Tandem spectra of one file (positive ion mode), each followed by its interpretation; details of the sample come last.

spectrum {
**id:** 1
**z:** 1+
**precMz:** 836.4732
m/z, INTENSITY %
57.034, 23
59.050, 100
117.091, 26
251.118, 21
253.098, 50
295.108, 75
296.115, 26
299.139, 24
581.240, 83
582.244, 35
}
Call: Small ions: 117.091 C6H13O2+, 59.050 C3H7O+, 57.034 C3H5O+. No formula scored well. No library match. Elutes at 6.7 min.

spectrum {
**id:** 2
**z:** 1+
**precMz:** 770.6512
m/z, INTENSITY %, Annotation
59.050, 6, C3H7O+
82.065, 5, C5H8N+
224.238, 8, C15H30N+
236.238, 100, C16H30N+
237.241, 16, 
250.253, 29, C17H32N+
251.257, 4, 
254.248, 8, C16H32NO+
264.269, 17, C18H34N+
590.588, 5, C39H76NO2+
}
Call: Tentatively the lipid HexCer 39:1;O2 (C45H87NO8, [M+H]+). Elutes at 6.7 min.

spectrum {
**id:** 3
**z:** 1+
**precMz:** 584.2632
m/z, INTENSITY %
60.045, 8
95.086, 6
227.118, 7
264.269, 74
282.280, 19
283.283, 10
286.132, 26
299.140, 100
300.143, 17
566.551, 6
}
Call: Small ions: 95.086 C7H11+, 60.045 C2H6NO+. No formula scored well. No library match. Elutes at 6.8 min.

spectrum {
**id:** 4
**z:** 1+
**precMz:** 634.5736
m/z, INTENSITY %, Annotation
57.070, 11, C4H9+
59.050, 12, C3H7O+
71.086, 13, C5H11+
95.086, 16, C7H11+
250.253, 21, C17H32N+
264.269, 100, C18H34N+
265.272, 11, 
285.243, 11, C17H33O3+
572.538, 12, C36H71NNaO2+
634.575, 96, C38H77NNaO4+ precursor
}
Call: Tentatively the lipid Cer 38:0;O3 (C38H77NO4, [M+Na]+). Another ion of the same compound would help confirm this. Elutes at 7.5 min.

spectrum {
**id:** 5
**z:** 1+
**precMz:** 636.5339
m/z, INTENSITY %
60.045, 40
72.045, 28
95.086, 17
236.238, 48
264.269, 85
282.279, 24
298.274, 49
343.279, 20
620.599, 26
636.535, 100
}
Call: Small ions: 95.086 C7H11+, 72.045 C3H6NO+, 60.045 C2H6NO+. Formula candidates: C35H75NO6P+ (score 0.23, explains 86%); C42H70NO3+ (score 0.10, explains 86%). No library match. Elutes at 7.5 min.

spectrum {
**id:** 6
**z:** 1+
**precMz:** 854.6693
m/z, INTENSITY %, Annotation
57.034, 22, C3H5O+
59.050, 100, C3H7O+
87.044, 19, C4H7O2+
99.081, 10, C6H11O+
115.076, 15, C6H11O2+
117.091, 38, C6H13O2+
175.133, 16, C9H19O3+
184.074, 9, 
229.002, 5, 
854.670, 41, C47H93NNaO10+ precursor
}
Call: Probably HexCer 41:0;O4, C47H93NO10, as [M+Na]+. Another ion of the same compound would help confirm this. Elutes at 7.6 min.

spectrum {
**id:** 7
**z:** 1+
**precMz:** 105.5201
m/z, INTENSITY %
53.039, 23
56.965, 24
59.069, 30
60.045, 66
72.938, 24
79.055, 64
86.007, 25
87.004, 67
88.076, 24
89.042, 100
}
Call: No formula scored well. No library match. Elutes at 8.2 min.

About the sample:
Species: Mus musculus
Acquired on: Q-Exactive
Run details: material: feces
Study: assorted dataset
MassIVE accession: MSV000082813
